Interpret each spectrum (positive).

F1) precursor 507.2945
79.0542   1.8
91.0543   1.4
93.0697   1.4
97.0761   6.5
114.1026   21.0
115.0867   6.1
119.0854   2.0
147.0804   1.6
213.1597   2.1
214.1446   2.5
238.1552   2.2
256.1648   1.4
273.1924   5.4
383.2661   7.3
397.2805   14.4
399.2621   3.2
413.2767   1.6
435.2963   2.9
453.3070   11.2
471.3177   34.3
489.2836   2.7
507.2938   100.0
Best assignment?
Best ion formula, uncertain: C28H43O8+. The call may need more than this one scan. RT 135 s.

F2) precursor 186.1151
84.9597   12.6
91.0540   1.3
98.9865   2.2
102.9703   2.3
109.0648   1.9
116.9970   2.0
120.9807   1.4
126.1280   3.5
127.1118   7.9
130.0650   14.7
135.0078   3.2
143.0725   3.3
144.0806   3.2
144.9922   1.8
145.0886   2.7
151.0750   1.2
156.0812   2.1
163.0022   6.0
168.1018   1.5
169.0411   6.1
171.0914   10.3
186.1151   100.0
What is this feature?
Low-mass fragments fit 171.0914 C11H11N2+, 156.0812 C11H10N+, 144.0806 C10H10N+, 130.0650 C9H8N+. RT 134 s.

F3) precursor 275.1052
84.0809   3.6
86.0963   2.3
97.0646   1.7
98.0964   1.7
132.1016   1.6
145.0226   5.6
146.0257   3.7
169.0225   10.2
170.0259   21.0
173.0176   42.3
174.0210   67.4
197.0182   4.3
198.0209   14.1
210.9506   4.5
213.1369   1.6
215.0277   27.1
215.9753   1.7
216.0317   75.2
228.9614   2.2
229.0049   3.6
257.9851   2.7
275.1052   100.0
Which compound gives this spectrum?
Mass differences fit C3H9N to 216.0317. Ranked ion formulas (unconfirmed): C11H19N2O4S+ (63% of fragment height). RT 134 s.

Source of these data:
Organism: Tunicata
Acquired on: Q Exactive
Preparation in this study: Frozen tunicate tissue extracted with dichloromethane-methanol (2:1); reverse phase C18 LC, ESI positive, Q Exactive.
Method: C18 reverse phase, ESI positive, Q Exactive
Extract: dichloromethane-methanol (2:1)
Material: tunicate tissue
Project: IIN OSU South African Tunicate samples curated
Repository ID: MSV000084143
